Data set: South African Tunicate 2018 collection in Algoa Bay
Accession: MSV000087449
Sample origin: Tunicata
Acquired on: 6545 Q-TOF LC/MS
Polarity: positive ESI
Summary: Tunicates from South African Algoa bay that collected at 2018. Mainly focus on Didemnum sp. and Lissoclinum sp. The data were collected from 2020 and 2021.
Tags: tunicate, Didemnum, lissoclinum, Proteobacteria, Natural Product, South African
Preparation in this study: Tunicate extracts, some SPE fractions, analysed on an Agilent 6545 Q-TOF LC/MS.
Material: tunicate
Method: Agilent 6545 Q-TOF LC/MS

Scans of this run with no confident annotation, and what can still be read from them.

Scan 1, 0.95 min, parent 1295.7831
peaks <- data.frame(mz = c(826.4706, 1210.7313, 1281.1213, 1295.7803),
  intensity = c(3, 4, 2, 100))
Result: C64H108N10NaO16+; most likely C64H108N10O16 as [M+Na]+. No structure assigned. A better scan would help confirm this. Estimated probability 0.70.
Structure candidates for C64H108N10O16 [M+Na]+, most likely first: CCC(C)C1C(=O)NC(C)C(=O)N(C)C(CC(C)C)C(=O)NC(Cc2ccc(O)cc2)C(=O)N(C)C(C)C(=O)OC(C)C(N(C)C(=O)C(CC(C)C)N(C)C(=O)C(COC)N(C)C(=O)C(OC(=O)C(C(C)C)N(C)C)C(C)C)C(=O)N(C)C(COC)C(=O)N1C 11%; CCC(C)C1C(=O)NC(C)C(=O)N(C)C(CC(C)C)C(=O)NC(Cc2ccc(OC)cc2)C(=O)N(C)C(C)C(=O)OC(C)C(NC(=O)C(CC(C)C)N(C)C(=O)C(COC)N(C)C(=O)C(OC(=O)C(C(C)C)N(C)C)C(C)C)C(=O)N(C)C(COC)C(=O)N1C 7%; none of these 82%

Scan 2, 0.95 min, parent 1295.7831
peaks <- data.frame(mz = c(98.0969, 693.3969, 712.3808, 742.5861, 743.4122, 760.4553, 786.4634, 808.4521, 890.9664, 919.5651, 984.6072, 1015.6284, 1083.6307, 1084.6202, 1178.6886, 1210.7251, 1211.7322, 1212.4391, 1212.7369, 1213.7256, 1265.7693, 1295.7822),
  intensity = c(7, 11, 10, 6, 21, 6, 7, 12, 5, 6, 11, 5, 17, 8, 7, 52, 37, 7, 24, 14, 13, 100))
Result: Tentative composition C64H108N10NaO16+. A better scan would help confirm this. Estimated probability 0.73.
Structure candidates for C64H108N10O16 [M+Na]+, most likely first: CCC(C)C1C(=O)NC(C)C(=O)N(C)C(CC(C)C)C(=O)NC(Cc2ccc(O)cc2)C(=O)N(C)C(C)C(=O)OC(C)C(N(C)C(=O)C(CC(C)C)N(C)C(=O)C(COC)N(C)C(=O)C(OC(=O)C(C(C)C)N(C)C)C(C)C)C(=O)N(C)C(COC)C(=O)N1C 11%; CCC(C)C1C(=O)NC(C)C(=O)N(C)C(CC(C)C)C(=O)NC(Cc2ccc(OC)cc2)C(=O)N(C)C(C)C(=O)OC(C)C(NC(=O)C(CC(C)C)N(C)C(=O)C(COC)N(C)C(=O)C(OC(=O)C(C(C)C)N(C)C)C(C)C)C(=O)N(C)C(COC)C(=O)N1C 7%; none of these 82%
Annotated peaks: 98.0969 = C6H12N+; 1265.7693 = C63H106N10NaO15+ (CH2O lost); 1295.7822 = precursor

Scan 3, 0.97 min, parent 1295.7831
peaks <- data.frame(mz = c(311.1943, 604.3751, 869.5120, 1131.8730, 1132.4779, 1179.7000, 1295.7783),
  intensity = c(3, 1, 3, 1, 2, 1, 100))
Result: C64H108N10NaO16+; most likely C64H108N10O16 as [M+Na]+. No structure assigned. A better scan would help confirm this. Estimated probability 0.70.
Structure candidates for C64H108N10O16 [M+Na]+, most likely first: CCC(C)C1C(=O)NC(C)C(=O)N(C)C(CC(C)C)C(=O)NC(Cc2ccc(O)cc2)C(=O)N(C)C(C)C(=O)OC(C)C(N(C)C(=O)C(CC(C)C)N(C)C(=O)C(COC)N(C)C(=O)C(OC(=O)C(C(C)C)N(C)C)C(C)C)C(=O)N(C)C(COC)C(=O)N1C 11%; CCC(C)C1C(=O)NC(C)C(=O)N(C)C(CC(C)C)C(=O)NC(Cc2ccc(OC)cc2)C(=O)N(C)C(C)C(=O)OC(C)C(NC(=O)C(CC(C)C)N(C)C(=O)C(COC)N(C)C(=O)C(OC(=O)C(C(C)C)N(C)C)C(C)C)C(=O)N(C)C(COC)C(=O)N1C 7%; none of these 82%

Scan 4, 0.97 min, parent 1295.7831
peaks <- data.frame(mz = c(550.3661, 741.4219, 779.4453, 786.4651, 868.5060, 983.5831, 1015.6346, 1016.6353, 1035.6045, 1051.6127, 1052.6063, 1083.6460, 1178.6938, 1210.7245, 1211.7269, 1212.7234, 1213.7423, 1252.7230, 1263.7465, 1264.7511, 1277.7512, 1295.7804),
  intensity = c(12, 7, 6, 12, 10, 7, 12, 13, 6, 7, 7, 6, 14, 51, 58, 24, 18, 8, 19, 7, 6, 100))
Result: Tentative composition C64H108N10NaO16+. A better scan would help confirm this. Estimated probability 0.73.
Structure candidates for C64H108N10O16 [M+Na]+, most likely first: CCC(C)C1C(=O)NC(C)C(=O)N(C)C(CC(C)C)C(=O)NC(Cc2ccc(O)cc2)C(=O)N(C)C(C)C(=O)OC(C)C(N(C)C(=O)C(CC(C)C)N(C)C(=O)C(COC)N(C)C(=O)C(OC(=O)C(C(C)C)N(C)C)C(C)C)C(=O)N(C)C(COC)C(=O)N1C 11%; CCC(C)C1C(=O)NC(C)C(=O)N(C)C(CC(C)C)C(=O)NC(Cc2ccc(OC)cc2)C(=O)N(C)C(C)C(=O)OC(C)C(NC(=O)C(CC(C)C)N(C)C(=O)C(COC)N(C)C(=O)C(OC(=O)C(C(C)C)N(C)C)C(C)C)C(=O)N(C)C(COC)C(=O)N1C 7%; none of these 82%
Annotated peaks: 1252.7230 = C61H101N10NaO16+•; 1295.7804 = precursor

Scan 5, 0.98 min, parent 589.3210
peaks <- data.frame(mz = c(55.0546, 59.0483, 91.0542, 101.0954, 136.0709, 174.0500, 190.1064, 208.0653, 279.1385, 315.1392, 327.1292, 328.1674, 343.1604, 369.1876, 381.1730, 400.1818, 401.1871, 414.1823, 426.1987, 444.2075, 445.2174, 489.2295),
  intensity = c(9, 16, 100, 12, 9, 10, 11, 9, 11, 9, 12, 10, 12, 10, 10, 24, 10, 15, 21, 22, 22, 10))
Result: Low-mass fragments fit 91.0542 C7H7+, 59.0483 C3H7O+, 55.0546 C4H7+.

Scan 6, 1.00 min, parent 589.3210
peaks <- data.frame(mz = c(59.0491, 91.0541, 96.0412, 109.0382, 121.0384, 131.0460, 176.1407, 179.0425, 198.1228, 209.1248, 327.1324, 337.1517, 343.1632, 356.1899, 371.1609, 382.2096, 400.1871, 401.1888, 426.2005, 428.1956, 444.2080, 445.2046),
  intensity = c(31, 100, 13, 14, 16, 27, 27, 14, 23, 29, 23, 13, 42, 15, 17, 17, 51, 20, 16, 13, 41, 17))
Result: Low-mass fragments fit 91.0541 C7H7+, 59.0491 C3H7O+.

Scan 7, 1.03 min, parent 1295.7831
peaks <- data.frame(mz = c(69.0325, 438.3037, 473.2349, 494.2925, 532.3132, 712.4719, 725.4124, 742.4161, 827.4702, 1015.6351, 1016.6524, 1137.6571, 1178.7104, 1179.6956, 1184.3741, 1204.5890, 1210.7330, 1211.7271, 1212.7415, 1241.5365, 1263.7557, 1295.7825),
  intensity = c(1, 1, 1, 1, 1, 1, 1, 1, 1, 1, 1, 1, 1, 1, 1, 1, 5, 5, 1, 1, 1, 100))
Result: C64H108N10NaO16+; most likely C64H108N10O16 as [M+Na]+. No structure assigned. A better scan would help confirm this. Estimated probability 0.70.
Structure candidates for C64H108N10O16 [M+Na]+, most likely first: CCC(C)C1C(=O)NC(C)C(=O)N(C)C(CC(C)C)C(=O)NC(Cc2ccc(O)cc2)C(=O)N(C)C(C)C(=O)OC(C)C(N(C)C(=O)C(CC(C)C)N(C)C(=O)C(COC)N(C)C(=O)C(OC(=O)C(C(C)C)N(C)C)C(C)C)C(=O)N(C)C(COC)C(=O)N1C 11%; CCC(C)C1C(=O)NC(C)C(=O)N(C)C(CC(C)C)C(=O)NC(Cc2ccc(OC)cc2)C(=O)N(C)C(C)C(=O)OC(C)C(NC(=O)C(CC(C)C)N(C)C(=O)C(COC)N(C)C(=O)C(OC(=O)C(C(C)C)N(C)C)C(C)C)C(=O)N(C)C(COC)C(=O)N1C 7%; none of these 82%
Annotated peaks: 1263.7557 = C63H104N10NaO15+ (CH4O lost); 1295.7825 = precursor

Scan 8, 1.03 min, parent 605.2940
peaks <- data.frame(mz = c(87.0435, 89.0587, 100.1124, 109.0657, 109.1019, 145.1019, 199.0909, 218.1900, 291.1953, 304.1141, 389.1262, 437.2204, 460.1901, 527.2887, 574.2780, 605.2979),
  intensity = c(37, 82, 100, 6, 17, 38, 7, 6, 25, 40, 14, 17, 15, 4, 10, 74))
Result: Low-mass fragments fit 145.1019 C11H13+, 109.1019 C8H13+, 100.1124 C6H14N+, 89.0587 C4H9O2+, 87.0435 C4H7O2+.

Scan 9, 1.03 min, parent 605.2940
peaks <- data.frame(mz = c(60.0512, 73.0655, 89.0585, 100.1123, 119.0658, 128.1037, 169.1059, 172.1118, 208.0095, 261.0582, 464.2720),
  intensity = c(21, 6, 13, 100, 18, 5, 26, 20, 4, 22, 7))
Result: Low-mass fragments fit 172.1118 C12H14N+, 100.1123 C6H14N+, 73.0655 C4H9O+.

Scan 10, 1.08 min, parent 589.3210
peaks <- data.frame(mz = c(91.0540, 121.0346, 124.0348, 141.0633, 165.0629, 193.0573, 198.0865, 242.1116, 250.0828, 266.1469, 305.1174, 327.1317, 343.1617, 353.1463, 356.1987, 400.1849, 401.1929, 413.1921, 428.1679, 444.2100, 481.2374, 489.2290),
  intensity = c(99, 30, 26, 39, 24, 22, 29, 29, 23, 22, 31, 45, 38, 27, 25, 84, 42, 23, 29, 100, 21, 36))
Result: Low-mass fragments fit 91.0540 C7H7+.

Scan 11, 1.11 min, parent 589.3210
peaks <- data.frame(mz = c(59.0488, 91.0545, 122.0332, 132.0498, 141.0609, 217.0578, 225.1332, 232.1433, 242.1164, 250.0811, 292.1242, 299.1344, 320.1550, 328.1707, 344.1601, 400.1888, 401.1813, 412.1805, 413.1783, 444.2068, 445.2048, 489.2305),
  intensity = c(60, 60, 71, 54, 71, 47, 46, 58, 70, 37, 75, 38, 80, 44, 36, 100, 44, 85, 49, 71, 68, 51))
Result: Low-mass fragments fit 91.0545 C7H7+, 59.0488 C3H7O+.

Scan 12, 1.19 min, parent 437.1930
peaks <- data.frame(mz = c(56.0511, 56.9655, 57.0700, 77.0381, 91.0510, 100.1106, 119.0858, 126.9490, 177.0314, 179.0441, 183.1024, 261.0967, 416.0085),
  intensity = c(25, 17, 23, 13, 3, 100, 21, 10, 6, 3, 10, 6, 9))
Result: Tentative composition C24H30NaO6+. A better scan would help confirm this. Some main peaks are unassigned, so the spectrum may be mixed.

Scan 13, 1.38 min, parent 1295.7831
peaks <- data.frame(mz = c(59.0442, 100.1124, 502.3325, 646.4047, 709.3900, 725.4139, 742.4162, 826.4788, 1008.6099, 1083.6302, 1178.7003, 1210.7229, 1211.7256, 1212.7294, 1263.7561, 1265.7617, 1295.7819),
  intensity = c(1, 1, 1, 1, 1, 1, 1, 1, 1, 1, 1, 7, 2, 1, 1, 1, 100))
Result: Tentative composition C64H108N10NaO16+. Estimated probability 0.62.
Structure candidates for C64H108N10O16 [M+Na]+, most likely first: CCC(C)C1C(=O)NC(C)C(=O)N(C)C(CC(C)C)C(=O)NC(Cc2ccc(O)cc2)C(=O)N(C)C(C)C(=O)OC(C)C(N(C)C(=O)C(CC(C)C)N(C)C(=O)C(COC)N(C)C(=O)C(OC(=O)C(C(C)C)N(C)C)C(C)C)C(=O)N(C)C(COC)C(=O)N1C 46%; none of these 54%
Annotated peaks: 100.1124 = C6H14N+; 1263.7561 = C63H104N10NaO15+ (CH4O lost); 1295.7819 = precursor

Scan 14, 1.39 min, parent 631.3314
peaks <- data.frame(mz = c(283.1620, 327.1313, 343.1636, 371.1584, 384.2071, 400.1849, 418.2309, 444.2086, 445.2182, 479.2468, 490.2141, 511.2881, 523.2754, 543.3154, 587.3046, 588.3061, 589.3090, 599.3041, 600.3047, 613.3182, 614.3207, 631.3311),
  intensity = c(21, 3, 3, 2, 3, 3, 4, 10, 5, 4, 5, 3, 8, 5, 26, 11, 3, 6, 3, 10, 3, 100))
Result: Losses from the precursor: H2O to 613.3182, CH4O to 599.3041.

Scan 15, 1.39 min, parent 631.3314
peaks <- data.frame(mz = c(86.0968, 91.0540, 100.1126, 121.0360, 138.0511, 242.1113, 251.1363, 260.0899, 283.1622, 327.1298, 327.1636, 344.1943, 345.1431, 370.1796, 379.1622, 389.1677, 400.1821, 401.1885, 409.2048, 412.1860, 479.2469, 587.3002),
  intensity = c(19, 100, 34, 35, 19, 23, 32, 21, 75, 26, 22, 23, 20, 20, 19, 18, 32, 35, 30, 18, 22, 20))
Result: Low-mass fragments fit 100.1126 C6H14N+, 91.0540 C7H7+, 86.0968 C5H12N+.
